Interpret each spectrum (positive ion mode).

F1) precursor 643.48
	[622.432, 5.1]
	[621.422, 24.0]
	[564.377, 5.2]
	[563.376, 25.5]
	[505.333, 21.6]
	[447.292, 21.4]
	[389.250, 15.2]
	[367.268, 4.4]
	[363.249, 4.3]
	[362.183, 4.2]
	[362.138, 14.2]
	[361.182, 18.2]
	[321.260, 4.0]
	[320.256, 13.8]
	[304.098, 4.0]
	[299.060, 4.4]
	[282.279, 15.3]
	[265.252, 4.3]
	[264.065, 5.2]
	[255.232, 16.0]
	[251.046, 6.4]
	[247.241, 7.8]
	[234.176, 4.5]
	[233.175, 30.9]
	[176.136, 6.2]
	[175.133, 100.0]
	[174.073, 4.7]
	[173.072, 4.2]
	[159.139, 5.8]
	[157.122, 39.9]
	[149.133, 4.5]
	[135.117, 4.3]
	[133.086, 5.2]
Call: By mass alone: 159.139 C9H19O2+. Formula: undetermined. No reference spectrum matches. tR 35.0 min.

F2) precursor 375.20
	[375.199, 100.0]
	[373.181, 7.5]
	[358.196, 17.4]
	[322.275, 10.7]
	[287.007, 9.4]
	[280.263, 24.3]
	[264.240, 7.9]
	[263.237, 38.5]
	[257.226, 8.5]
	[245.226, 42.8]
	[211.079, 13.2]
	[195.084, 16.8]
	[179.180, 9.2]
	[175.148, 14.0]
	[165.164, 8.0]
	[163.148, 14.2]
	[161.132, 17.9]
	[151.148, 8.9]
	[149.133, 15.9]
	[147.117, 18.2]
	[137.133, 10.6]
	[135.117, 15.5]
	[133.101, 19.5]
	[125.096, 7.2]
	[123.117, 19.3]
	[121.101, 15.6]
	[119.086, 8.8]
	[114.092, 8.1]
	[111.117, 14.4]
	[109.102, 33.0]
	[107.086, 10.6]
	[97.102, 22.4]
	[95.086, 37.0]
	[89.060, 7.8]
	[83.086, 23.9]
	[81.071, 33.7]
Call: By mass alone: 149.133 C11H17+, 137.133 C10H17+, 135.117 C10H15+, 125.096 C8H13O+, 123.117 C9H15+, 121.101 C9H13+, 119.086 C9H11+, 114.092 C6H12NO+, 111.117 C8H15+, 109.102 C8H13+, 107.086 C8H11+, 97.102 C7H13+, 95.086 C7H11+, 89.060 C4H9O2+, 83.086 C6H11+, 81.071 C6H9+. Often a marker: 89.060 (polyethylene glycol unit); isomers are possible. Formula: undetermined. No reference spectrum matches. tR 35.0 min.

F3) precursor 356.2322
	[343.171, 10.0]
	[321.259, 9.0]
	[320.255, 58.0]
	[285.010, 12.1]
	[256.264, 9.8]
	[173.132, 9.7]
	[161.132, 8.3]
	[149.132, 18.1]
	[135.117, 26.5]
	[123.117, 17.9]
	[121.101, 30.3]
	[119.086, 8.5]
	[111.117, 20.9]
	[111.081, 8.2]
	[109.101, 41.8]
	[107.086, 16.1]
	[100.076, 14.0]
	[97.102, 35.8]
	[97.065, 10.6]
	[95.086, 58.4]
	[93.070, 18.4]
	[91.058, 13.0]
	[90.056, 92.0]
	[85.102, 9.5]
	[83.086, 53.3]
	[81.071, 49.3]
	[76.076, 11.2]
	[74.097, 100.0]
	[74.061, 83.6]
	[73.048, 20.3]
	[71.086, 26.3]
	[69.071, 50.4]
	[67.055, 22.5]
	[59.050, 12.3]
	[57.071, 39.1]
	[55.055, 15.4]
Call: By mass alone: 135.117 C10H15+, 123.117 C9H15+, 121.101 C9H13+, 119.086 C9H11+, 111.117 C8H15+, 111.081 C7H11O+, 109.101 C8H13+, 107.086 C8H11+, 100.076 C5H10NO+, 97.102 C7H13+, 97.065 C6H9O+, 95.086 C7H11+, 93.070 C7H9+, 90.056 C3H8NO2+, 85.102 C6H13+, 83.086 C6H11+, 81.071 C6H9+, 76.076 C3H10NO+, 74.097 C4H12N+, 74.061 C3H8NO+, 71.086 C5H11+, 69.071 C5H9+, 67.055 C5H7+. Formula: undetermined. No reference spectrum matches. tR 35.0 min.

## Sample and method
Sample origin: Entotheonella (enriched from Theonella swinhoei)
Acquired on: Q Exactive
Preparation in this study: Whole sponge extracts and extracts of Entotheonella-enriched cell fractions from differential centrifugation; UPLC-MS/MS or nanoLC-MS/MS on a Q Exactive.
Data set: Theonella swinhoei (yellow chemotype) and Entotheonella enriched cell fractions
